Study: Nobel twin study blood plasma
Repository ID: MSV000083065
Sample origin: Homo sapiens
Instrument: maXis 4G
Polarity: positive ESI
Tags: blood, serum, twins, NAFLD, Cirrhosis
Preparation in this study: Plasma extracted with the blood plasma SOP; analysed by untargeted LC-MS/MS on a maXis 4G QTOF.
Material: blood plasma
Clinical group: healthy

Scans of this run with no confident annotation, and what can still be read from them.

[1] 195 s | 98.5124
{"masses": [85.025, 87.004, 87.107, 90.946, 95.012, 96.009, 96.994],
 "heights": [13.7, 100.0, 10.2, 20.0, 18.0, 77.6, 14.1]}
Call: Not annotated.

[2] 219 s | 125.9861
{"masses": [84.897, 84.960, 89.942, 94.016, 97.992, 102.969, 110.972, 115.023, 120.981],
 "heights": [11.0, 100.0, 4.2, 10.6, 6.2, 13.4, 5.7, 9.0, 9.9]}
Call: Reads as calcium adduct ion (CaC3H4NO2+).

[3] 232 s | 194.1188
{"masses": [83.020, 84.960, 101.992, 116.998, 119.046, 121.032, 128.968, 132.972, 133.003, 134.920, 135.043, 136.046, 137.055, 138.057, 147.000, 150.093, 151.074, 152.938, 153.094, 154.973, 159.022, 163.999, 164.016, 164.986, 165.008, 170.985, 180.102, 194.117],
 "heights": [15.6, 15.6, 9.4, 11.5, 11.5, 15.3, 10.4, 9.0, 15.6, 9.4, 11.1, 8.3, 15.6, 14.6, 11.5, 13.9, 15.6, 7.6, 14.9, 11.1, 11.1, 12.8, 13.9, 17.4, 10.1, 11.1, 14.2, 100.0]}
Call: Tentative composition C11H16NO2+. This scan alone may not settle the call. Much of the strong signal is not assigned to this ion.

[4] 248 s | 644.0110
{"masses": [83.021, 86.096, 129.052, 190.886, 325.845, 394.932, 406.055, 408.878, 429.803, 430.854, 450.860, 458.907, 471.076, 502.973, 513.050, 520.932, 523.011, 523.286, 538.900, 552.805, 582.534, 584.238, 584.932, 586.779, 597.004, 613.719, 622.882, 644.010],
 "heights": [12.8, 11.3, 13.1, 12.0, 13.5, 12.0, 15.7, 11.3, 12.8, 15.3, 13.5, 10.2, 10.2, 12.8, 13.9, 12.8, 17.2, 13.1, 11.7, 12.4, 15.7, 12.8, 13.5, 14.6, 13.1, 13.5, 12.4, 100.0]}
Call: Likely inorganic or metal-containing ion.

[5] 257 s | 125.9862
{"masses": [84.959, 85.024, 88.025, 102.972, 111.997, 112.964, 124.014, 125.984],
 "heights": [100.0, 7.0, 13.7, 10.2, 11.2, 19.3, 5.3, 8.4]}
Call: Likely inorganic or metal-containing ion. This scan alone may not settle the call.

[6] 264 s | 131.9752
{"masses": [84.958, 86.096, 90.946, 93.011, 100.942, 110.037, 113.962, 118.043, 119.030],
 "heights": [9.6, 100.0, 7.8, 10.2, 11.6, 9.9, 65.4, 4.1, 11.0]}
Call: Reads as iron adduct ion (FeC2H6NO2+).

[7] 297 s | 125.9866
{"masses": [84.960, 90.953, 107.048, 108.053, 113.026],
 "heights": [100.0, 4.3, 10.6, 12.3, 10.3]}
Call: Likely inorganic or metal-containing ion.

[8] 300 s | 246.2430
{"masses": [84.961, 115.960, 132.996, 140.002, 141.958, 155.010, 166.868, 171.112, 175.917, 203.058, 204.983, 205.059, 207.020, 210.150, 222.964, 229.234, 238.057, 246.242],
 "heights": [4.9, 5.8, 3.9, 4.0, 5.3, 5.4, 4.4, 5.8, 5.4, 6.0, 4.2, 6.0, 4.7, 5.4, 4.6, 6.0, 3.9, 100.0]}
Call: The ion is C14H32NO2+. This scan alone may not settle the call.

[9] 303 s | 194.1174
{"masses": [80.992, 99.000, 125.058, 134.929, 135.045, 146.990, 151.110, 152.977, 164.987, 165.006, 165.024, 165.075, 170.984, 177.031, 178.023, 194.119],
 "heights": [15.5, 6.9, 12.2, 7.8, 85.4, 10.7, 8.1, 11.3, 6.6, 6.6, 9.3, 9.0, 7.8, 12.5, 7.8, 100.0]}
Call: Tentative composition C11H16NO2+. This scan alone may not settle the call.

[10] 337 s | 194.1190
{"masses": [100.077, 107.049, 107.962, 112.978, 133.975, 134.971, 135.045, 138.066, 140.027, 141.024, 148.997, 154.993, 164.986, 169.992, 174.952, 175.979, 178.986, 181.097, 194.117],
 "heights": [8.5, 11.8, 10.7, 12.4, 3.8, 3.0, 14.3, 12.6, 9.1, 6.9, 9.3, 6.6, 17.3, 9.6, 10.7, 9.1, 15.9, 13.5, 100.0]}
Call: Likely inorganic or metal-containing ion. This scan alone may not settle the call.

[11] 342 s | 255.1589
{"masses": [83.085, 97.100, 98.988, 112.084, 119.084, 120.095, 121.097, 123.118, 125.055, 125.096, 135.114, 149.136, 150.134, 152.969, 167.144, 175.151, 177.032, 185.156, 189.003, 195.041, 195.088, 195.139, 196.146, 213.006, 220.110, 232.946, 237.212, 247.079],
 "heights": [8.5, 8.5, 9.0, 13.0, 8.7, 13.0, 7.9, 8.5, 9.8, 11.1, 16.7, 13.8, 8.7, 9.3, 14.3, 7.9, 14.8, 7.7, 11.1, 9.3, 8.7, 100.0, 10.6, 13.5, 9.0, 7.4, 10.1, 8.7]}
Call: Tentative composition C14H23O4+.
Structure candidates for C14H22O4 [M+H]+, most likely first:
  COC(=O)C1CCC2CC(C(=O)OC)CCC2C1 (0.13)
  CCC1(C)CC(OC(C)=O)C=C(C)C1C(=O)OC (0.09)
  CCC1=CC(OC(C)=O)CC(C)(C)C1C(=O)OC (0.07)
  none of these (0.71)

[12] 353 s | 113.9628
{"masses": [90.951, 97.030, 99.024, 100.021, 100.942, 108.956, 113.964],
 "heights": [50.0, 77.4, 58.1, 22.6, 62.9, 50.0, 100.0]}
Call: Likely inorganic or metal-containing ion.

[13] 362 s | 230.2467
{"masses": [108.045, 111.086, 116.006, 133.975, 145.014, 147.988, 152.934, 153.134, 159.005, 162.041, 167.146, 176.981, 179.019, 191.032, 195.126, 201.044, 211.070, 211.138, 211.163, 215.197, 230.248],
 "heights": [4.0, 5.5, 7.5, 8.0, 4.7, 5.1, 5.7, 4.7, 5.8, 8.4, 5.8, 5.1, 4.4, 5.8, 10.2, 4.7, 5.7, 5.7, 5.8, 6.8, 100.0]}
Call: Tentative composition C14H32NO+. This scan alone may not settle the call.

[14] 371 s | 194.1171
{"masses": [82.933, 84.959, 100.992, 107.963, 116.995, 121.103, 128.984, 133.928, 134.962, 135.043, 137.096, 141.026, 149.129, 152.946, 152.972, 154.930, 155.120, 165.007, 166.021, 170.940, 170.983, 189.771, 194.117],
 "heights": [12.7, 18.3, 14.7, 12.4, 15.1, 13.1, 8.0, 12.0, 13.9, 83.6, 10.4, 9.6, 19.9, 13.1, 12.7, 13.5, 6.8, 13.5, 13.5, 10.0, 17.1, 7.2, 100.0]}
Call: The ion is C11H16NO2+. This scan alone may not settle the call.

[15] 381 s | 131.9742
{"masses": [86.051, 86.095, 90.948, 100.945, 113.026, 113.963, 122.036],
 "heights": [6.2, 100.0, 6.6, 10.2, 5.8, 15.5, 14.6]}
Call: Reads as iron adduct ion (FeC2H6NO2+).

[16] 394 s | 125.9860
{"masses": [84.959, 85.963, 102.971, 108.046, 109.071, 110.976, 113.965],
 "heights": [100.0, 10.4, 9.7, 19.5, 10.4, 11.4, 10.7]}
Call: Reads as calcium adduct ion (CaC3H4NO2+).

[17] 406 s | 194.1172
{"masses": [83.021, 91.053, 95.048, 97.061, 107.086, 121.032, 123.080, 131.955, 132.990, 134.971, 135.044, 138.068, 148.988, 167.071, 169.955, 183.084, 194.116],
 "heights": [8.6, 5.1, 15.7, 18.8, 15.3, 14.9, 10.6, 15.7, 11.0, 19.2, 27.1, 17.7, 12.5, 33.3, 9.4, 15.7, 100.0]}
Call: Tentative composition C11H16NO2+. This scan alone may not settle the call.

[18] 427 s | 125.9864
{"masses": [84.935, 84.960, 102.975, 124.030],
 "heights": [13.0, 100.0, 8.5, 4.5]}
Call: Likely inorganic or metal-containing ion.

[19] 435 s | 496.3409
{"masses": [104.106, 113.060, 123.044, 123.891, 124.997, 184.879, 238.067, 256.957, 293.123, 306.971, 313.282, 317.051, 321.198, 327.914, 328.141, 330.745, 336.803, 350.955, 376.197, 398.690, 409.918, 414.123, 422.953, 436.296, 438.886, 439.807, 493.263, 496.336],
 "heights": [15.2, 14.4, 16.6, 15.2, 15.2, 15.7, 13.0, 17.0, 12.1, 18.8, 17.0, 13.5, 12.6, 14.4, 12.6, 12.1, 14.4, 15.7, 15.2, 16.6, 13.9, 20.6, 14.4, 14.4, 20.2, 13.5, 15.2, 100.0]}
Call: Tentative composition C24H51NO7P+. This scan alone may not settle the call. Much of the strong signal is not assigned to this ion.
